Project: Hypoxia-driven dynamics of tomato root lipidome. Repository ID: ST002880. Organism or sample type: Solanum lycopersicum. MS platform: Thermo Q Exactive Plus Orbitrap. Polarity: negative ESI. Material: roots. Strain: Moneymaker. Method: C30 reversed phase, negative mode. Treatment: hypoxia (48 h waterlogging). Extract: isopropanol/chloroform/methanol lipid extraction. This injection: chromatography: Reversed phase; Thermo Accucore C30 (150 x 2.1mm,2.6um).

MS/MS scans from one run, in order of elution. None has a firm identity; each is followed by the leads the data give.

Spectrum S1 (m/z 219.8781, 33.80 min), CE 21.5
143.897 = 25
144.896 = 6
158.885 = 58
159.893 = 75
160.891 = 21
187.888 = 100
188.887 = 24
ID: Likely inorganic or metal-containing ion. Confidence 0.80.

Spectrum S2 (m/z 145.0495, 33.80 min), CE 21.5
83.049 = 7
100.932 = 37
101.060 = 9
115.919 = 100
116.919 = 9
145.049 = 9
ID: Likely inorganic or metal-containing ion. Confidence 0.80. The spectrum may be mixed.

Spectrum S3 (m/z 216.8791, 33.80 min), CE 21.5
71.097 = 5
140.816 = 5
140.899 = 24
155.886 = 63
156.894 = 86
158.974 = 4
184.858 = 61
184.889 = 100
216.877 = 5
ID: Likely inorganic or metal-containing ion. Confidence 0.80.

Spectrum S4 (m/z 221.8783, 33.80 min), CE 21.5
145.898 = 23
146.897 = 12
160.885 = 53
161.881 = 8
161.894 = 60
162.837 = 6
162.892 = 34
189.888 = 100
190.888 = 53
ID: Likely inorganic or metal-containing ion. Confidence 0.80.

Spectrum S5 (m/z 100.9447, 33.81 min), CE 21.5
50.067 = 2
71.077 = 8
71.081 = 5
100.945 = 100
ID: Likely inorganic or metal-containing ion. A better scan would help confirm this. Confidence 0.78. The spectrum may be mixed.

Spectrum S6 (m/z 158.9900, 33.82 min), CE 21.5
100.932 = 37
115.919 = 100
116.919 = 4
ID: Likely inorganic or metal-containing ion. Confidence 0.80. The spectrum may be mixed.

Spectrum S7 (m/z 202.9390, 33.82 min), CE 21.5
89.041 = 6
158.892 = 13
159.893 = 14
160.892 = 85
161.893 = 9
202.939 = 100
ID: Likely inorganic or metal-containing ion. Confidence 0.80.

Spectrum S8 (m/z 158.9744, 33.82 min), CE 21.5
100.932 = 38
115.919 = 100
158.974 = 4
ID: Likely inorganic or metal-containing ion. Confidence 0.80.

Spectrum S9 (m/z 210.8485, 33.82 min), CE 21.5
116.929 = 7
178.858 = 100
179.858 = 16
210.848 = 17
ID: Likely inorganic or metal-containing ion. Confidence 0.80.

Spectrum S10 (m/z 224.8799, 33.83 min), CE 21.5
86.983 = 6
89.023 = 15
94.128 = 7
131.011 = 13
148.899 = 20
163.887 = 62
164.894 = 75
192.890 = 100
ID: Likely inorganic or metal-containing ion. Confidence 0.80.

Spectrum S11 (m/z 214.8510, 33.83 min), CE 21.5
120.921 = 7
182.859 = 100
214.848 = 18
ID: Likely inorganic or metal-containing ion. Confidence 0.65. The spectrum may be mixed.

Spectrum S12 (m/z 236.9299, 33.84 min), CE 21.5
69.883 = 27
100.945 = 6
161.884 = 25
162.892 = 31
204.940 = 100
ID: Likely inorganic or metal-containing ion. Confidence 0.80.

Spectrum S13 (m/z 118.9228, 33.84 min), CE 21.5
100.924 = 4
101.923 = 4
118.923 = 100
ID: Likely inorganic or metal-containing ion. A better scan would help confirm this. Confidence 0.78. The spectrum may be mixed.

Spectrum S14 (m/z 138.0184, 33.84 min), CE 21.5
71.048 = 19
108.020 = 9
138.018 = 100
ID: Likely inorganic or metal-containing ion. A better scan would help confirm this. Confidence 0.78.

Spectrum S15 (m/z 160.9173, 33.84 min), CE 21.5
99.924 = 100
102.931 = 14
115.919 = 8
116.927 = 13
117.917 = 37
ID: Likely inorganic or metal-containing ion. Confidence 0.80. The spectrum may be mixed.

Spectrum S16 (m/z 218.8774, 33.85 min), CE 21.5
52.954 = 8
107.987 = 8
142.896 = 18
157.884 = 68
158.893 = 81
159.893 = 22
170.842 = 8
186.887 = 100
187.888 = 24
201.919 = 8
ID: Likely inorganic or metal-containing ion. Confidence 0.80.

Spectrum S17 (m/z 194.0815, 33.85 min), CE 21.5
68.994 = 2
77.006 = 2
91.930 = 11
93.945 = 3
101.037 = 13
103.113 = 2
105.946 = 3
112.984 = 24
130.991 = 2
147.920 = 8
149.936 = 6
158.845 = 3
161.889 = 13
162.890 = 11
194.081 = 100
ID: Likely inorganic or metal-containing ion. A better scan would help confirm this. Confidence 0.78.

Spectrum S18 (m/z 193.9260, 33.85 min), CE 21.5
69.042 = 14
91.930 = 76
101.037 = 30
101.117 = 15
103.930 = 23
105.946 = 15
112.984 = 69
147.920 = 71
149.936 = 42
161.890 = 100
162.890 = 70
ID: Likely inorganic or metal-containing ion. Confidence 0.80. The spectrum may be mixed.

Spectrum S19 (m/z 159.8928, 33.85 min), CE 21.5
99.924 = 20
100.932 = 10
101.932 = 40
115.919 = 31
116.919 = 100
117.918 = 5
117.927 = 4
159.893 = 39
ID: Likely inorganic or metal-containing ion. Confidence 0.80. The spectrum may be mixed.
